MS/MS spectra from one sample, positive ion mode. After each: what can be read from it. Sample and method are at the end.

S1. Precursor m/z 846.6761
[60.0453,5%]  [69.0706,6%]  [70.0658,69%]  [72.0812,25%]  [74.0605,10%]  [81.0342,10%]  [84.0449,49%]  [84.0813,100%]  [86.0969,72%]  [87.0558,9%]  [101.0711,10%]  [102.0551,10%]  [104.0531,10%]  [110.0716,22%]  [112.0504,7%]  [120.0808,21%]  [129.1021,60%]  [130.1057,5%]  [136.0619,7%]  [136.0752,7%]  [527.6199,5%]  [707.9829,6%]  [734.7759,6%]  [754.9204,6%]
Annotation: Fragments with one fitting formula: 120.0808 C8H10N+, 112.0504 C4H6N3O+, 102.0551 C4H8NO2+, 101.0711 C4H9N2O+, 87.0558 C3H7N2O+, 86.0969 C5H12N+, 84.0813 C5H10N+, 84.0449 C4H6NO+, 81.0342 C5H5O+, 74.0605 C3H8NO+, 72.0812 C4H10N+, 70.0658 C4H8N+, 69.0706 C5H9+. Often a marker: 120.0808 (phenylalanine immonium), 86.0969 (leucine or isoleucine immonium), 84.0813 (lysine or pipecolate immonium); isomers are possible. No formula scored well. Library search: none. tR 6.1 min.

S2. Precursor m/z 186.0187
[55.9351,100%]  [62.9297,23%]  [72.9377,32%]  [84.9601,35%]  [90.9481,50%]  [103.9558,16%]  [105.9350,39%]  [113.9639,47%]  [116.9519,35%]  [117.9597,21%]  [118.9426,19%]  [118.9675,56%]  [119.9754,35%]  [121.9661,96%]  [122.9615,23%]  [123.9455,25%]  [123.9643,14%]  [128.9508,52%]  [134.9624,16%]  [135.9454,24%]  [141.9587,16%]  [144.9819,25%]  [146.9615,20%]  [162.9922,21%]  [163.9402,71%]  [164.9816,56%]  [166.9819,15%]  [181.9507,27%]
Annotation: Likely inorganic or metal-containing ion. tR 6.2 min.

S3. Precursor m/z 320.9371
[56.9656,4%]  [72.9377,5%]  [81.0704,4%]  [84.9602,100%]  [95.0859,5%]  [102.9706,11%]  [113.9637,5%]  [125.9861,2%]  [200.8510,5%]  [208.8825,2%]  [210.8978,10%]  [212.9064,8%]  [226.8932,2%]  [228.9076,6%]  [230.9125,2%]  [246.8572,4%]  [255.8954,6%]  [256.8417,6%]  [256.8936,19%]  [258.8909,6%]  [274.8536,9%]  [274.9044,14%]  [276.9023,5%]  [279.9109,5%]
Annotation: Likely inorganic or metal-containing ion. tR 6.1 min.

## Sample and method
Acquired on: Q Exactive Plus
Preparation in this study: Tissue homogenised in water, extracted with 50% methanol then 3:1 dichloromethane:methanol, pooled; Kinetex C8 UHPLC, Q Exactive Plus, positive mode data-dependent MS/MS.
Run type: pooled QC
Method: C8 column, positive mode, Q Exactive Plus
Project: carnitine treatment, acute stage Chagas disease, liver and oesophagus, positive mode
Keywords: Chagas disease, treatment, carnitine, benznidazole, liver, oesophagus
